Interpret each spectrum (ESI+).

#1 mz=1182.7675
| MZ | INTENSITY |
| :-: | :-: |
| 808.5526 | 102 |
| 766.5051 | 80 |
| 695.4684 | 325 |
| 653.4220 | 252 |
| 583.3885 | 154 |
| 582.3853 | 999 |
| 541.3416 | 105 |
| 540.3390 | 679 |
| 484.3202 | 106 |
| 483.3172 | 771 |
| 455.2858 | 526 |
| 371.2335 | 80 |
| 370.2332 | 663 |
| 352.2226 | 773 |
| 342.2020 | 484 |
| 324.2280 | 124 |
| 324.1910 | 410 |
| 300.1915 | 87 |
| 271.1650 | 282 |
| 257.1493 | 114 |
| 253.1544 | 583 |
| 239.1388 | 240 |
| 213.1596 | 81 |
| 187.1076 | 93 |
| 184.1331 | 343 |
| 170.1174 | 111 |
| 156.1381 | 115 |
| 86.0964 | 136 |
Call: Small ions: 170.1174 C9H16NO2+, 156.1381 C9H18NO+, 86.0964 C5H12N+. No confident formula. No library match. RT 7.1 min.

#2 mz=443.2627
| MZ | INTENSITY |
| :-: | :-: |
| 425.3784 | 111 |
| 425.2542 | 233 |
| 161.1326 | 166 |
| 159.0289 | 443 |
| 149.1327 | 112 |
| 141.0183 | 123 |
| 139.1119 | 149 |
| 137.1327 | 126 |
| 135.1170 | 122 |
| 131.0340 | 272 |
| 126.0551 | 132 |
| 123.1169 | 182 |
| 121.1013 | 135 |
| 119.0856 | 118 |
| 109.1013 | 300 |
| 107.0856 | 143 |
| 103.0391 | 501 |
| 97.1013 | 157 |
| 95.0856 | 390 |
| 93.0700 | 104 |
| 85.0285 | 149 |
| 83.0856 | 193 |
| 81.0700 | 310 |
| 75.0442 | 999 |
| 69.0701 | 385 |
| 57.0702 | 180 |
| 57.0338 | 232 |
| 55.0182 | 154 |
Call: Ion C23H39O8+, likely [M+H]+ of C23H38O8; structure open. Confidence 0.76. RT 7.1 min.
Peak formulas, by exact mass: m/z 55.0182 C3H3O+; m/z 57.0338 C3H5O+; m/z 57.0702 C4H9+; m/z 69.0701 C5H9+; m/z 75.0442 C3H7O2+; m/z 81.0700 C6H9+; m/z 83.0856 C6H11+; m/z 85.0285 C4H5O2+; m/z 93.0700 C7H9+; m/z 95.0856 C7H11+; m/z 97.1013 C7H13+; m/z 103.0391 C4H7O3+; m/z 107.0856 C8H11+; m/z 109.1013 C8H13+; m/z 119.0856 C9H11+; m/z 131.0340 C5H7O4+; m/z 137.1327 C10H17+; m/z 139.1119 C9H15O+; m/z 141.0183 C6H5O4+; m/z 149.1327 C11H17+; m/z 159.0289 C6H7O5+; m/z 161.1326 C12H17+; m/z 425.2542 C23H37O7+ (loss of H2O)

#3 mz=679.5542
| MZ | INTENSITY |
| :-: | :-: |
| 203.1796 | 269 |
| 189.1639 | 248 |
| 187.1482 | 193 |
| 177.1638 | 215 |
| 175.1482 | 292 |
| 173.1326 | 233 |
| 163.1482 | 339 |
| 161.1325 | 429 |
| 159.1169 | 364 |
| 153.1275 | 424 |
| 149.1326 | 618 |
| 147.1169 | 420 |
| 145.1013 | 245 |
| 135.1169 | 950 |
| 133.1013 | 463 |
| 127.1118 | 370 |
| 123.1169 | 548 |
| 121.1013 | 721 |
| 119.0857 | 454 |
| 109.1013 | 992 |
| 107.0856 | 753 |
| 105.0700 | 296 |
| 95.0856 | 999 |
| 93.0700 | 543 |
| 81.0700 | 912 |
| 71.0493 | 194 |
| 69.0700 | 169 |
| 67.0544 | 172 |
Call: Small ions: 173.1326 C13H17+, 163.1482 C12H19+, 161.1325 C12H17+, 159.1169 C12H15+, 153.1275 C10H17O+, 149.1326 C11H17+, 145.1013 C11H13+, 127.1118 C8H15O+, 119.0857 C9H11+, 109.1013 C8H13+, 107.0856 C8H11+, 105.0700 C8H9+, 95.0856 C7H11+, 93.0700 C7H9+, 81.0700 C6H9+, 71.0493 C4H7O+, 69.0700 C5H9+, 67.0544 C5H7+. Ranked ion formulas (unconfirmed): C40H76N2O4P+ (100% of fragment height). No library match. RT 7.1 min.

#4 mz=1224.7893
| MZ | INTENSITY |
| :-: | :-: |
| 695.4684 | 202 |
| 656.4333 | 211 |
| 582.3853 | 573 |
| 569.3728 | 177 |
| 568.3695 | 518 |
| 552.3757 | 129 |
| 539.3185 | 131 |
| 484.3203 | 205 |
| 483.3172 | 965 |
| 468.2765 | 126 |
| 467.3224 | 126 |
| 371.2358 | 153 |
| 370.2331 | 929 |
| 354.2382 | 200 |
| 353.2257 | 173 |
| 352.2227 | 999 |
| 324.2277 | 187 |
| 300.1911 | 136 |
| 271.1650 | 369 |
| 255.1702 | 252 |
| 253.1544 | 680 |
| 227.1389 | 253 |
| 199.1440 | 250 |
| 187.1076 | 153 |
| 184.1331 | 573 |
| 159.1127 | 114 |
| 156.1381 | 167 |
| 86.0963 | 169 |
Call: Small ions: 159.1127 C7H15N2O2+, 156.1381 C9H18NO+, 86.0963 C5H12N+. Commonly read as 86.0963 (leucine or isoleucine immonium), though other structures fit. No confident formula. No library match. RT 7.1 min.

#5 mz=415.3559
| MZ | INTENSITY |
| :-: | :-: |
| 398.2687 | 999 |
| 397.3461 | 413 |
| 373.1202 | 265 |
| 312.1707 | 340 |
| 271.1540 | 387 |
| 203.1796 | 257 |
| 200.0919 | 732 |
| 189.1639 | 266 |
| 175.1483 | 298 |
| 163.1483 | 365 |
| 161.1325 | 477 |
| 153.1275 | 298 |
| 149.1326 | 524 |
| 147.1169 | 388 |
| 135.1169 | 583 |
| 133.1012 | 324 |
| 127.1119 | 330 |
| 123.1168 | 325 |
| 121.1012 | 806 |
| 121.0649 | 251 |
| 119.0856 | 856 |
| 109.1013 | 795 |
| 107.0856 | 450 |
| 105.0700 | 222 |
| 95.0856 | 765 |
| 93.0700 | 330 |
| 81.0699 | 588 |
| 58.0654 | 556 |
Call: Composition C28H47O2+; not identified further. Confidence 1.00. RT 7.1 min.
Peak formulas, by exact mass: m/z 81.0699 C6H9+; m/z 93.0700 C7H9+; m/z 95.0856 C7H11+; m/z 105.0700 C8H9+; m/z 107.0856 C8H11+; m/z 109.1013 C8H13+; m/z 119.0856 C9H11+; m/z 121.0649 C8H9O+; m/z 127.1119 C8H15O+; m/z 149.1326 C11H17+; m/z 153.1275 C10H17O+; m/z 161.1325 C12H17+; m/z 163.1483 C12H19+; m/z 175.1483 C13H19+; m/z 189.1639 C14H21+; m/z 203.1796 C15H23+; m/z 397.3461 C28H45O+ (loss of H2O)

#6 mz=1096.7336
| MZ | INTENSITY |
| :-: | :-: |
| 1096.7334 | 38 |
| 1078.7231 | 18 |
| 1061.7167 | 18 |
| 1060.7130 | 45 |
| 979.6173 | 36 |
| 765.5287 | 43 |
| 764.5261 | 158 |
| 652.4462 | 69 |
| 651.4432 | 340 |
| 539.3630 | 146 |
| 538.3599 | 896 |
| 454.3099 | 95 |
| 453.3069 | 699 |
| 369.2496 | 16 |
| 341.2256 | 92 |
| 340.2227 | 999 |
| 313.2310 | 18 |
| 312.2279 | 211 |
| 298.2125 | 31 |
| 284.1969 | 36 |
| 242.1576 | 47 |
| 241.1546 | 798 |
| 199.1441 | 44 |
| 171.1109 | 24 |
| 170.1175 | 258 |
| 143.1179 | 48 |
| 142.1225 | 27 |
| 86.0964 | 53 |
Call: Small ions: 170.1175 C9H16NO2+, 86.0964 C5H12N+. No confident formula. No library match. RT 7.2 min.

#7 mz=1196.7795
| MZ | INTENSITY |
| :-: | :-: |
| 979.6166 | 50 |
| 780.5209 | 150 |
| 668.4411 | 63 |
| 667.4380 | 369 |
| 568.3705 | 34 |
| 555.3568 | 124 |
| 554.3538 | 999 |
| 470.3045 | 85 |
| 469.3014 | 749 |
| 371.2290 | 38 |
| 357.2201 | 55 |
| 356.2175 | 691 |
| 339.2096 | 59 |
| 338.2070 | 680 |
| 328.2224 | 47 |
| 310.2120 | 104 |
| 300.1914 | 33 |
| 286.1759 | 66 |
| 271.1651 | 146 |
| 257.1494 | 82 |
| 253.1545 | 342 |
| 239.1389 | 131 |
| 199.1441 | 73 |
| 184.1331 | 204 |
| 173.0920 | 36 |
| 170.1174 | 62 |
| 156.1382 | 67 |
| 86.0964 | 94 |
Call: Small ions: 170.1174 C9H16NO2+, 156.1382 C9H18NO+, 86.0964 C5H12N+. No confident formula. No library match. RT 7.2 min.

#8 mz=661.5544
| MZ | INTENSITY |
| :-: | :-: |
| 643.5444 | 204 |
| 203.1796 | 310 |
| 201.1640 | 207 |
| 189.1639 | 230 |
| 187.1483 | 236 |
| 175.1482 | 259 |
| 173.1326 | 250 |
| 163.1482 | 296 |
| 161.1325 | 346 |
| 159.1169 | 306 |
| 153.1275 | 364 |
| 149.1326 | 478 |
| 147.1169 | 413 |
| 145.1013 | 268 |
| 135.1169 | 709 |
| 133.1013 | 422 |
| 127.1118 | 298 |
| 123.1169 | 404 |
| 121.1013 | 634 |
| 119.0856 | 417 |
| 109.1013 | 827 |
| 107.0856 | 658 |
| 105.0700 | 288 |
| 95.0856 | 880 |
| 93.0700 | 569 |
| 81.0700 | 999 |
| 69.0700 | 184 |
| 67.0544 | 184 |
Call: Best ion formula, uncertain: C45H73O3+. This ion alone may not settle the call. Confidence 0.52. RT 7.2 min.
Peak formulas, by exact mass: m/z 67.0544 C5H7+; m/z 69.0700 C5H9+; m/z 81.0700 C6H9+; m/z 93.0700 C7H9+; m/z 95.0856 C7H11+; m/z 105.0700 C8H9+; m/z 107.0856 C8H11+; m/z 109.1013 C8H13+; m/z 119.0856 C9H11+; m/z 127.1118 C8H15O+; m/z 145.1013 C11H13+; m/z 149.1326 C11H17+; m/z 153.1275 C10H17O+; m/z 159.1169 C12H15+; m/z 161.1325 C12H17+; m/z 163.1482 C12H19+; m/z 173.1326 C13H17+; m/z 175.1482 C13H19+; m/z 187.1483 C14H19+; m/z 189.1639 C14H21+; m/z 201.1640 C15H21+; m/z 203.1796 C15H23+; m/z 643.5444 C45H71O2+ (loss of H2O)

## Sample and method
Organism: Alternaria
Acquired on: Q Exactive
Method: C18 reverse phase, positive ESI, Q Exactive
Time: 3 weeks
Material: fungal culture extract
Extract: ethyl acetate
Dataset: Chemical and Genetic Fungal Diversity
Keywords: LCMS, ALTERNARIA
